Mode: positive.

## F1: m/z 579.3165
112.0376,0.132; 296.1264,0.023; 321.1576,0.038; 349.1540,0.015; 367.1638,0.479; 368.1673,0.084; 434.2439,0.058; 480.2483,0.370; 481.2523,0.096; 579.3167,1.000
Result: Tentative composition C30H44N4NaO6+. Elutes at 21.0 min.
Ranked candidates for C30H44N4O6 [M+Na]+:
Turnagainolide B, CCC(C)C1NC(=O)C(C)NC(=O)C(C(C)C)NC(=O)CC(C=Cc2ccccc2)OC(=O)C(C(C)C)NC1=O, p=0.30
something else, p=0.70

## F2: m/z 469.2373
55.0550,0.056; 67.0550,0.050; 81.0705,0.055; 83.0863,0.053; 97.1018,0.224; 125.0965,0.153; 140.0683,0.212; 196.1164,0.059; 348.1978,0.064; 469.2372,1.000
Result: By mass alone: 125.0965 C8H13O+, 97.1018 C7H13+, 83.0863 C6H11+, 81.0705 C6H9+, 55.0550 C4H7+. No formula scored well. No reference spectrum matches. Elutes at 19.8 min.

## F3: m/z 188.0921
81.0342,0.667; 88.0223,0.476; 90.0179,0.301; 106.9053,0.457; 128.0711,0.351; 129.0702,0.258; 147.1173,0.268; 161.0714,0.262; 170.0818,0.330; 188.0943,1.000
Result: Precursor loses H2O to 170.0818, C2H4O2 to 128.0711. By mass alone: 170.0818 C8H12NO3+, 128.0711 C6H10NO2+, 81.0342 C5H5O+. No formula scored well. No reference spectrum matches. Elutes at 15.9 min.

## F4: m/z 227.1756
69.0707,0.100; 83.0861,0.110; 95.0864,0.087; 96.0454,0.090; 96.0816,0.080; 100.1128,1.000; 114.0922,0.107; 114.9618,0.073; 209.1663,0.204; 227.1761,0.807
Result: Precursor loses H2O to 209.1663. Composition C12H23N2O2+; not identified further. A better scan would help confirm this. Elutes at 16.5 min.

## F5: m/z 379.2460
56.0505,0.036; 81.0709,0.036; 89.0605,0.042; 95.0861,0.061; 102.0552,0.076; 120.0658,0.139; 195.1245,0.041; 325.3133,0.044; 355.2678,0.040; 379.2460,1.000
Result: By mass alone: 120.0658 C4H10NO3+, 102.0552 C4H8NO2+, 95.0861 C7H11+, 89.0605 C4H9O2+. Commonly read as 89.0605 (polyethylene glycol unit), though other structures fit. No formula scored well. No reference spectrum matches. Elutes at 20.3 min.

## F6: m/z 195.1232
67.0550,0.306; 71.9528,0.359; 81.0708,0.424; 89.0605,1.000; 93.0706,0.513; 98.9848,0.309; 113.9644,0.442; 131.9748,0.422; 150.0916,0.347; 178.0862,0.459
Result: Tentative composition C8H19O5+. Some main peaks are unassigned, so the spectrum may be mixed. Elutes at 18.7 min.

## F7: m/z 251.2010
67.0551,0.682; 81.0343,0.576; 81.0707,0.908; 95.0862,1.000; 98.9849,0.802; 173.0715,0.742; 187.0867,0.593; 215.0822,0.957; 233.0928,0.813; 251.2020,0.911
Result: Composition C16H27O2+; not identified further. Elutes at 17.3 min.

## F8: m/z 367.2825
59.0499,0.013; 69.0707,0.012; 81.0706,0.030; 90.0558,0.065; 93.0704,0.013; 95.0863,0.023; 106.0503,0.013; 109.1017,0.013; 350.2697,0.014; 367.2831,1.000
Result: By mass alone: 109.1017 C8H13+, 95.0863 C7H11+, 90.0558 C3H8NO2+, 81.0706 C6H9+, 59.0499 C3H7O+. No formula scored well. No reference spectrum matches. Elutes at 18.7 min.

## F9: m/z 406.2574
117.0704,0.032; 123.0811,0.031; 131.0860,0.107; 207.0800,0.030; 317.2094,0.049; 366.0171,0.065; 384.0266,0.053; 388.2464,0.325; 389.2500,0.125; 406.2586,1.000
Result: Tentative composition C21H37NNaO5+. Elutes at 16.7 min.

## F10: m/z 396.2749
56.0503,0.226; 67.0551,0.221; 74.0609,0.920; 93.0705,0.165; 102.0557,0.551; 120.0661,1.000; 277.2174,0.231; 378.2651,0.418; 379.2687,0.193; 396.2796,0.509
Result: Precursor loses H2O to 378.2651. By mass alone: 120.0661 C4H10NO3+, 102.0557 C4H8NO2+, 93.0705 C7H9+. No formula scored well. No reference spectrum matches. Elutes at 18.8 min.

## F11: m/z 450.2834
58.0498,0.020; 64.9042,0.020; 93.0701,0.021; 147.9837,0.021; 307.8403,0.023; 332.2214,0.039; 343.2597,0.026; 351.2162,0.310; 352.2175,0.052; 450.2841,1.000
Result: By mass alone: 93.0701 C7H9+. No formula scored well. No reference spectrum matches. Elutes at 16.5 min.

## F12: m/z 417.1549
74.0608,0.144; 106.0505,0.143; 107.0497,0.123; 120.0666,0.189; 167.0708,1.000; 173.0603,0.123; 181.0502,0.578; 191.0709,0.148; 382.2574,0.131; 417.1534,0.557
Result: By mass alone: 107.0497 C7H7O+, 106.0505 C3H8NO3+, 74.0608 C3H8NO+. No formula scored well. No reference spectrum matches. Elutes at 15.8 min.

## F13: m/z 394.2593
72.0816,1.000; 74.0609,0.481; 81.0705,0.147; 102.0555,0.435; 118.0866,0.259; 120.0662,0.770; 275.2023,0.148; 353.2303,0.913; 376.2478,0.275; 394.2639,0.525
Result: By mass alone: 120.0662 C4H10NO3+, 118.0866 C5H12NO2+, 102.0555 C4H8NO2+, 81.0705 C6H9+, 72.0816 C4H10N+. No formula scored well. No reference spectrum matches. Elutes at 16.2 min.

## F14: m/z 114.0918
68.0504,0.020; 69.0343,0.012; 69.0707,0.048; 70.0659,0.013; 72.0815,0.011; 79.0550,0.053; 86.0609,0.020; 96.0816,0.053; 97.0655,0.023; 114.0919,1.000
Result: Precursor loses NH3 to 97.0655, H2O to 96.0816, H2O + NH3 to 79.0550, CH3NO to 69.0707. C6H12NO+; most likely C6H11NO as [M+H]+. No structure assigned. Elutes at 17.8 min.
Ranked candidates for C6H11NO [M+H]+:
Caprolactam, OC1=NCCCCC1, p=0.35
something else, p=0.65

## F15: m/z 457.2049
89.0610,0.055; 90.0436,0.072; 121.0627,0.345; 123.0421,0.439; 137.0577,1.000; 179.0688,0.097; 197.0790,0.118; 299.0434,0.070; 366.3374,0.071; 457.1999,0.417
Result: Candidate ion formulas, none certain: C20H34NaO10+, score 0.48. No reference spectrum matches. Elutes at 21.3 min.

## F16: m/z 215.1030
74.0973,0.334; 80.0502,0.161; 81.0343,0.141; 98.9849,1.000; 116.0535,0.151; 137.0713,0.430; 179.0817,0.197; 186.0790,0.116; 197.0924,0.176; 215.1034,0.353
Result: Precursor loses H2O to 197.0924, 2 H2O to 179.0817. C9H15N2O4+; most likely C9H14N2O4 as [M+H]+. No structure assigned. Elutes at 21.0 min.
Ranked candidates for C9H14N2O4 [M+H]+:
1-(5-methylpyrazin-2-yl)butane-1,2,3,4-tetrol, Cc1cnc(C(O)C(O)C(O)CO)cn1, p=0.05
1-(6-methylpyrazin-2-yl)butane-1,2,3,4-tetrol, Cc1cncc(C(O)C(O)C(O)CO)n1, p=0.05
something else, p=0.90

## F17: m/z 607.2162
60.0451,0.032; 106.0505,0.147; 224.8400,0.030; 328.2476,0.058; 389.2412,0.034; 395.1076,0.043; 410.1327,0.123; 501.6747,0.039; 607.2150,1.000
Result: Composition C31H36NaO11+; not identified further. A better scan would help confirm this. Elutes at 15.8 min.

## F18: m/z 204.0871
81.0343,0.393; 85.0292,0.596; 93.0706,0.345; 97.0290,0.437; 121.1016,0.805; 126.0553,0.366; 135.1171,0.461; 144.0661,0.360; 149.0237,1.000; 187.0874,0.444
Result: Precursor loses C2H4O2 to 144.0661. Tentative composition C8H14NO5+. Elutes at 16.1 min.
Ranked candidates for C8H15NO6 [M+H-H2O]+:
N-Acetyl-glucopyranosylamine, CC(=O)NC1OC(CO)C(O)C(O)C1O, p=0.21
something else, p=0.79

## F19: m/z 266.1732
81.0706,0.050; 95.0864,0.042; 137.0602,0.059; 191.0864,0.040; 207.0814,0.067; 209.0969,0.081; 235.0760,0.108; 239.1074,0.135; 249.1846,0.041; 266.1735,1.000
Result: Composition C13H25NNaO3+; not identified further. Another ion of the same compound would help confirm this. Elutes at 15.7 min.

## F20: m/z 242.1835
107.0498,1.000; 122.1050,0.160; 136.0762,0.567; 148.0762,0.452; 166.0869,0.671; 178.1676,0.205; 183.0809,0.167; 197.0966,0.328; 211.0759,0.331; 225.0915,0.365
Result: Precursor loses CH2O2 + H2O to 178.1676. No formula scored well. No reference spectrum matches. Elutes at 16.4 min.

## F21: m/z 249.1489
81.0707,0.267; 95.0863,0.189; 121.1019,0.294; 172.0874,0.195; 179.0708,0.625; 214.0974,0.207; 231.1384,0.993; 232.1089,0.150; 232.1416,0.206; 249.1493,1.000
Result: Precursor loses H2O to 231.1384. C15H21O3+; most likely C15H20O3 as [M+H]+. No structure assigned. Elutes at 21.6 min.

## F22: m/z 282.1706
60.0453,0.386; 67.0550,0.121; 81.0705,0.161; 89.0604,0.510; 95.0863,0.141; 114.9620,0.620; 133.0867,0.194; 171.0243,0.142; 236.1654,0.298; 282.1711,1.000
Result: Precursor loses CH2O2 to 236.1654. Composition C15H24NO4+; not identified further. Elutes at 17.8 min.

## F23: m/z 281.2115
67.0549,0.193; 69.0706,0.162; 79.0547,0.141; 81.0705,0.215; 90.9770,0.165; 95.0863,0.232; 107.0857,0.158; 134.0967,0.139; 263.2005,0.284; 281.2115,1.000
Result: Composition C17H29O3+; not identified further. Elutes at 21.6 min.

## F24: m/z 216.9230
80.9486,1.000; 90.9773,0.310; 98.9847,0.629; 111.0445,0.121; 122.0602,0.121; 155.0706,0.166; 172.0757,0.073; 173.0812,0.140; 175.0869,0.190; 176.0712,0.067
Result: No formula scored well. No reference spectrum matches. Elutes at 20.8 min.

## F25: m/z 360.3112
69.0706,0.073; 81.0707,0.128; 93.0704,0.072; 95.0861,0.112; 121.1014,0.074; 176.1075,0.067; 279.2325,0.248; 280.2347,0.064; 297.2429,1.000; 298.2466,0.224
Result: C20H42NO4+; most likely C20H38O4 as [M+NH4]+. No structure assigned. Elutes at 21.7 min.

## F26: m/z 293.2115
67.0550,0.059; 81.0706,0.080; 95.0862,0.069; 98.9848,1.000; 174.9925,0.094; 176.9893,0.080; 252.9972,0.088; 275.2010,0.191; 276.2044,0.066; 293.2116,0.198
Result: Precursor loses H2O to 275.2010. Composition C18H29O3+; not identified further. Some main peaks are unassigned, so the spectrum may be mixed. Elutes at 20.6 min.

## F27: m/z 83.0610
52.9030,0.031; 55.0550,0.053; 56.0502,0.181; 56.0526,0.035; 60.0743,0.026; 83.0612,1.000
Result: Precursor loses HCN to 56.0502. By mass alone: 56.0502 C3H6N+. No formula scored well. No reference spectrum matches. Elutes at 20.9 min.

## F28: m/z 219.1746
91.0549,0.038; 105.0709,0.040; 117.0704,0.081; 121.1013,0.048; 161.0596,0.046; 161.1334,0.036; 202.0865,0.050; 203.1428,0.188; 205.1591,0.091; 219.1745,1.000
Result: Composition C15H23O+; not identified further. Elutes at 21.0 min.
Ranked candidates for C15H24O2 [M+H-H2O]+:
3,5-Di-tert-butyl-4-hydroxybenzyl alcohol, CC(C)(C)c1cc(CO)cc(C(C)(C)C)c1O, p=0.07
2,6-di-tert-butyl-4-methoxyphenol, COc1cc(C(C)(C)C)c(O)c(C(C)(C)C)c1, p=0.04
something else, p=0.89

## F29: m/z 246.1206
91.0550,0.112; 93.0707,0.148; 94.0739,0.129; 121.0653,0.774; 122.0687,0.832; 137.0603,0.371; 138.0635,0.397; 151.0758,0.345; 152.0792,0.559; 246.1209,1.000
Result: Tentative composition C15H17O3+. What was isolated is the M+1 isotope of that ion. Elutes at 16.7 min.

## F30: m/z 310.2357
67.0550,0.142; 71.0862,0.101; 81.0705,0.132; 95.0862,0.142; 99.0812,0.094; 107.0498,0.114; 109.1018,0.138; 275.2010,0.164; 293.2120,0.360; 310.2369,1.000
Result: Composition C16H33NNaO3+; not identified further. Class: Fatty Acyls. Another ion of the same compound would help confirm this. Elutes at 20.5 min.

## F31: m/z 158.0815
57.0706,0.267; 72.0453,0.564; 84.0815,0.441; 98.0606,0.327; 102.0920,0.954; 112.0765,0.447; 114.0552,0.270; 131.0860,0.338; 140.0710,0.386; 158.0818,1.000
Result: Precursor loses H2O to 140.0710, CH2O2 to 112.0765, C2H4O2 to 98.0606, C2H2O3 to 84.0815. C7H12NO3+; most likely C7H11NO3 as [M+H]+. No structure assigned. Elutes at 17.1 min.

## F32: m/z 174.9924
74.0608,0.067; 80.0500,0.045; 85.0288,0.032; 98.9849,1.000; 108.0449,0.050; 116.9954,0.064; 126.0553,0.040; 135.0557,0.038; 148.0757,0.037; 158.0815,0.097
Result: No formula scored well. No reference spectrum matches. Elutes at 20.6 min.

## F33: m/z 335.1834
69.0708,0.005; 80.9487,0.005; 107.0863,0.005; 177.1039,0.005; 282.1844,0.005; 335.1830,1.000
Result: Tentative composition C17H28NaO5+. Another ion of the same compound would help confirm this. Elutes at 19.4 min.

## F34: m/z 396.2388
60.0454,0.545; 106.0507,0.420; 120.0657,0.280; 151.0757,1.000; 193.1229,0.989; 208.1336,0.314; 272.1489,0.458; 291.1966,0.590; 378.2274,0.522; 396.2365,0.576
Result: By mass alone: 120.0657 C4H10NO3+, 106.0507 C3H8NO3+. Candidate ion formulas, none certain: C21H34NO6+, score 0.92. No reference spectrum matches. Elutes at 20.3 min.

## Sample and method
Source: Cyrtopodium glutiniferum
Acquired on: Q Exactive Plus
Preparation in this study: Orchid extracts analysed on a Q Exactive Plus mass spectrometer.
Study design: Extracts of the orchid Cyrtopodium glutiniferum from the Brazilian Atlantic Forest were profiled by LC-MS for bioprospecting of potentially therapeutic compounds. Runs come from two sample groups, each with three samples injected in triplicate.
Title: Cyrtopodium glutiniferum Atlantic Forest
